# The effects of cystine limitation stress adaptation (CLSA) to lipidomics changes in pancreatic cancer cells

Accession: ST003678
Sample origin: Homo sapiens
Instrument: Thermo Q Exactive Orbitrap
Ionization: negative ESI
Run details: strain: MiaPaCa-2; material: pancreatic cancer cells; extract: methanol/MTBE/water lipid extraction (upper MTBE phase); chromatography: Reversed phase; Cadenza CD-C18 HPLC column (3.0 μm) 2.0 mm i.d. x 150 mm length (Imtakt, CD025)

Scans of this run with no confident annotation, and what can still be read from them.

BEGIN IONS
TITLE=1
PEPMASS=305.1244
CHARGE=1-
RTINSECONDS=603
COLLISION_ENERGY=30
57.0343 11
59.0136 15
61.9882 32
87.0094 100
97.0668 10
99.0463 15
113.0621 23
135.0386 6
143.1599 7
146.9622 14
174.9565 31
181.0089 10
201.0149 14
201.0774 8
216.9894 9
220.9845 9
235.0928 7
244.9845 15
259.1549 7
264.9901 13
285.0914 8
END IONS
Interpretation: Ion formula C13H21O8-; adduct and structure open. Another ion of the same compound would help confirm this.

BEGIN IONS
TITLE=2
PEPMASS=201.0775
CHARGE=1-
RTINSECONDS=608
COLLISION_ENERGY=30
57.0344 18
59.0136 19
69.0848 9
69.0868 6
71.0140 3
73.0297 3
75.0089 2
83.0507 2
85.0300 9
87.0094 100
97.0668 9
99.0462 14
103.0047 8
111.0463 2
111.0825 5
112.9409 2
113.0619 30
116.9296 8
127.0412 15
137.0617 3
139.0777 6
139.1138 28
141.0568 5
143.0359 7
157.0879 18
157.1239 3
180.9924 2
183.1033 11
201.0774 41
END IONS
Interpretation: Ion formula probably C9H13O5-. Estimated probability 0.85.
Assigned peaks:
201.0774: precursor
157.0879: C8H13O3- (loss of CO2)
143.0359: C6H7O4- (loss of C3H6O)
141.0568: C7H9O3- (loss of C2H4O2)
127.0412: C6H7O3- (loss of C3H6O2)
113.0619: C6H9O2- (loss of C3H4O3)
111.0825: C7H11O- (loss of C2H2O4)
103.0047: C3H3O4- (loss of C6H10O)
99.0462: C5H7O2-
97.0668: C6H9O-
87.0094: C3H3O3-
85.0300: C4H5O2-
59.0136: C2H3O2-
57.0344: C3H5O-

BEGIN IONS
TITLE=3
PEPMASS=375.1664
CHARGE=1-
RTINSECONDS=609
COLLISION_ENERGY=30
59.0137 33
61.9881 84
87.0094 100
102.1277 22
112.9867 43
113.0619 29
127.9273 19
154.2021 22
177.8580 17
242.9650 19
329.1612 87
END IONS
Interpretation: Ion formula probably C17H27O9-. Estimated probability 0.65.
Assigned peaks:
329.1612: C16H25O7- (loss of CH2O2)
113.0619: C6H9O2-
87.0094: C3H3O3-
59.0137: C2H3O2-

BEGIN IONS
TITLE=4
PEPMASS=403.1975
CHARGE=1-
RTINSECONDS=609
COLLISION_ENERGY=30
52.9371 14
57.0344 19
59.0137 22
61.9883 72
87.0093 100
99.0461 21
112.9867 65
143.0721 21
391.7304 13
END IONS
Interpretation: Ion formula probably C19H31O9-. The call may need more than this one scan. Estimated probability 0.81.
Assigned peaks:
143.0721: C7H11O3-
99.0461: C5H7O2-
87.0093: C3H3O3-
59.0137: C2H3O2-
57.0344: C3H5O-

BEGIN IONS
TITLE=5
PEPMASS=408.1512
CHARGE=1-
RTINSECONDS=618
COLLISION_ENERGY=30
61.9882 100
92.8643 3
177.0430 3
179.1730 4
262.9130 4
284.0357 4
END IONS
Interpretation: Formula candidates: C16H26NO11-, score 0.76.

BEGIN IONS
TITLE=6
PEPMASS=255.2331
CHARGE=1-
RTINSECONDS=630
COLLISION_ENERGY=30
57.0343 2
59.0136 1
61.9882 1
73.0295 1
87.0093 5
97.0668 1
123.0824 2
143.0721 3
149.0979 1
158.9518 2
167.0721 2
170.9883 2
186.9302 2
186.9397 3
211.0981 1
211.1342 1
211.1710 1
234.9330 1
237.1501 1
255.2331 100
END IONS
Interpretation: Ion formula probably C16H31O2-.

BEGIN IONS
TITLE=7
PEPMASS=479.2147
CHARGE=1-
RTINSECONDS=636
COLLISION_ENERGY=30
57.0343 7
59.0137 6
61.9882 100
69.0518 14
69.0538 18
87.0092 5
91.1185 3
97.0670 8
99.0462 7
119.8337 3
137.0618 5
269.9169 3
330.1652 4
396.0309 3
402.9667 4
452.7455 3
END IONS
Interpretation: Low-mass fragments fit 59.0137 C2H3O2-, 57.0343 C3H5O-.

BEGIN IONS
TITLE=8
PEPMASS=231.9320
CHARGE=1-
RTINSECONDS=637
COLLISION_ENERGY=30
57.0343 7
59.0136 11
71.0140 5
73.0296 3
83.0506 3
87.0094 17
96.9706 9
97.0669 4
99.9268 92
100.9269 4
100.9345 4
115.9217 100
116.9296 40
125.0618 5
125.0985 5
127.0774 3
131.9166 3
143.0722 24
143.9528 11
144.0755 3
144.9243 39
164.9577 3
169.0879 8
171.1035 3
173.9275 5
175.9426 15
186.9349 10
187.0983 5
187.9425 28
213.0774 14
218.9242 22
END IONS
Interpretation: Likely inorganic or metal-containing ion. Estimated probability 0.80.
